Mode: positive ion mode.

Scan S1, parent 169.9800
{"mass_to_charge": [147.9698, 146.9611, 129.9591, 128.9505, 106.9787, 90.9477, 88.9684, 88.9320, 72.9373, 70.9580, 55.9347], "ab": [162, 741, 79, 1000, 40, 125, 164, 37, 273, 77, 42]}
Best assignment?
Reads as inorganic or metal-containing ion. (p = 0.80). Observed at 11.2 min.

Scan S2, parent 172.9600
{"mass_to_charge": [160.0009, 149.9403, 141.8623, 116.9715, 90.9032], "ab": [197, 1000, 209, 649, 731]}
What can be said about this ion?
Reads as inorganic or metal-containing ion. (p = 0.80). Observed at 11.2 min.

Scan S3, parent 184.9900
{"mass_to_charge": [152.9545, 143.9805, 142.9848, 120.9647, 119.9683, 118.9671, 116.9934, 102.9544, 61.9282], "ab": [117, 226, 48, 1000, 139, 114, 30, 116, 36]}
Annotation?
Reads as inorganic or metal-containing ion. (p = 0.80). Observed at 11.2 min.

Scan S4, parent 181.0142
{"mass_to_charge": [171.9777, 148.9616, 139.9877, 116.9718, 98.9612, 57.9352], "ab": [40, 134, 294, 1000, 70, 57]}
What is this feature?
Reads as inorganic or metal-containing ion. (p = 0.80). Observed at 11.3 min.

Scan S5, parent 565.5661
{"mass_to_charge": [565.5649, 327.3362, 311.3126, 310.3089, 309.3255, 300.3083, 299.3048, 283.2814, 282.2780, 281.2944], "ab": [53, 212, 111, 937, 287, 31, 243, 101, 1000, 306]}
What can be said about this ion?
Tentatively N-[2-(hexadecanoylamino)ethyl]octadecanamide, CCCCCCCCCCCCCCCCCC(=O)NCCNC(=O)CCCCCCCCCCCCCCC or a related isomer (C36H72N2O2, [M+H]+). Class: Fatty Acyls. (p = 0.52). Observed at 11.4 min.
Peak assignments: 281.2944 C18H37N2+ | 282.2780 C18H36NO+ | 299.3048 C18H39N2O+ | 309.3255 C20H41N2+ | 310.3089 C20H40NO+ | 327.3362 C20H43N2O+ | 565.5649 C36H73N2O2+ precursor
Possible structures for C36H72N2O2 [M+H]+ (probability): N-[2-(hexadecanoylamino)ethyl]octadecanamide, CCCCCCCCCCCCCCCCCC(=O)NCCNC(=O)CCCCCCCCCCCCCCC: 0.43 | other: 0.57

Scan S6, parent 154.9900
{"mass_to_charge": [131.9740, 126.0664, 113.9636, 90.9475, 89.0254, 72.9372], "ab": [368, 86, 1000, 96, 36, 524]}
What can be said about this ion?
Reads as inorganic or metal-containing ion. (p = 0.80). Observed at 11.4 min.

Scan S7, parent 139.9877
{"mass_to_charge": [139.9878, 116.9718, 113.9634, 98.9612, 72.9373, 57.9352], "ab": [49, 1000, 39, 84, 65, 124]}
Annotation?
Reads as inorganic or metal-containing ion. (p = 0.80). Observed at 11.5 min.

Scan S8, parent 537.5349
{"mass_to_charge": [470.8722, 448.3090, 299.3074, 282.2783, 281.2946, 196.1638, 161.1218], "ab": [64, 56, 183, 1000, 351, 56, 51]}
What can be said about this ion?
Tentatively N-[2-(hexadecanoylamino)ethyl]hexadecanamide, CCCCCCCCCCCCCCCC(=O)NCCNC(=O)CCCCCCCCCCCCCCC or a related isomer (C34H68N2O2, [M+H]+). (p = 0.51). Observed at 11.5 min.
Peak assignments: 281.2946 C18H37N2+ | 282.2783 C18H36NO+
Possible structures for C34H68N2O2 [M+H]+ (probability): N-[2-(hexadecanoylamino)ethyl]hexadecanamide, CCCCCCCCCCCCCCCC(=O)NCCNC(=O)CCCCCCCCCCCCCCC: 0.42 | 2-hexyl-N-[2-(2-hexyldecanoylamino)ethyl]decanamide, CCCCCCCCC(CCCCCC)C(=O)NCCNC(=O)C(CCCCCC)CCCCCCCC: 0.04 | other: 0.54

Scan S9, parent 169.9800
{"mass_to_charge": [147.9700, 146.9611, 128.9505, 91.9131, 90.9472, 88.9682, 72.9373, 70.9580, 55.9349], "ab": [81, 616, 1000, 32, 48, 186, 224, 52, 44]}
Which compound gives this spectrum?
Reads as inorganic or metal-containing ion. (p = 0.80). Observed at 11.5 min.

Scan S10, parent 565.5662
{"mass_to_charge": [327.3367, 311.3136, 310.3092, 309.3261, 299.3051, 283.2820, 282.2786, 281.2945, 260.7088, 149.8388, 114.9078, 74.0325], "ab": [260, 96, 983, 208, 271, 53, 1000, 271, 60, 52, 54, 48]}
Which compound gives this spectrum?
Tentatively N-[2-(hexadecanoylamino)ethyl]octadecanamide, CCCCCCCCCCCCCCCCCC(=O)NCCNC(=O)CCCCCCCCCCCCCCC or a related isomer (C36H72N2O2, [M+H]+). Class: Fatty Acyls. (p = 0.52). Observed at 11.7 min.
Peak assignments: 281.2945 C18H37N2+ | 282.2786 C18H36NO+ | 299.3051 C18H39N2O+ | 309.3261 C20H41N2+ | 310.3092 C20H40NO+ | 327.3367 C20H43N2O+
Possible structures for C36H72N2O2 [M+H]+ (probability): N-[2-(hexadecanoylamino)ethyl]octadecanamide, CCCCCCCCCCCCCCCCCC(=O)NCCNC(=O)CCCCCCCCCCCCCCC: 0.43 | other: 0.57

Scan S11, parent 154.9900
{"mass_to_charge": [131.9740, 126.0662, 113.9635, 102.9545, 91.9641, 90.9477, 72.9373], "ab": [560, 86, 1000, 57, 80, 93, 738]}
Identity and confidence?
Reads as inorganic or metal-containing ion. (p = 0.80). Observed at 11.8 min.

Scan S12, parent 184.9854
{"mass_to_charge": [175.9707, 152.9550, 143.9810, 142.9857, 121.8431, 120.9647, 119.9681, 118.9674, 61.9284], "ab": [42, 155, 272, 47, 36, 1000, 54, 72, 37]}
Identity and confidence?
Reads as inorganic or metal-containing ion. (p = 0.80). Observed at 11.8 min.

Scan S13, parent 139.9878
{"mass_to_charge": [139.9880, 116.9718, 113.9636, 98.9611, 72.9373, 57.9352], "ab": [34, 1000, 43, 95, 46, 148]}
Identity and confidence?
Reads as inorganic or metal-containing ion. (p = 0.80). Observed at 11.8 min.

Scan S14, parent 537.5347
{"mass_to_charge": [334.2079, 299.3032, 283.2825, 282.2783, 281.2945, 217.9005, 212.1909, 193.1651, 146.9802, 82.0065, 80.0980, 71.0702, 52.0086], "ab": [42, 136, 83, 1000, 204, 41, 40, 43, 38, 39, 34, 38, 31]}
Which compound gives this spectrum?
Tentatively N-[2-(hexadecanoylamino)ethyl]hexadecanamide, CCCCCCCCCCCCCCCC(=O)NCCNC(=O)CCCCCCCCCCCCCCC or a related isomer (C34H68N2O2, [M+H]+). Class: Fatty Acyls. A better scan would help confirm this. (p = 0.68). Observed at 11.9 min.
Peak assignments: 281.2945 C18H37N2+ | 282.2783 C18H36NO+
Possible structures for C34H68N2O2 [M+H]+ (probability): N-[2-(hexadecanoylamino)ethyl]hexadecanamide, CCCCCCCCCCCCCCCC(=O)NCCNC(=O)CCCCCCCCCCCCCCC: 0.68 | 2-hexyl-N-[2-(2-hexyldecanoylamino)ethyl]decanamide, CCCCCCCCC(CCCCCC)C(=O)NCCNC(=O)C(CCCCCC)CCCCCCCC: 0.04 | other: 0.28

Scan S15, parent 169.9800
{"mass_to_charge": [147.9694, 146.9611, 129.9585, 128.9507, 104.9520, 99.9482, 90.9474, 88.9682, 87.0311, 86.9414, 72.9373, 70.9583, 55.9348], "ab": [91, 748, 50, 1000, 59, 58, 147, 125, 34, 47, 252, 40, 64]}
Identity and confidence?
Reads as inorganic or metal-containing ion. (p = 0.80). Observed at 11.9 min.

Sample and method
Acquired on: Q Exactive
Run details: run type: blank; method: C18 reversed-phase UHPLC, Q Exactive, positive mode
Study: SEED - Rat Cecum
Keywords: SEED, CMI, rat, cecum
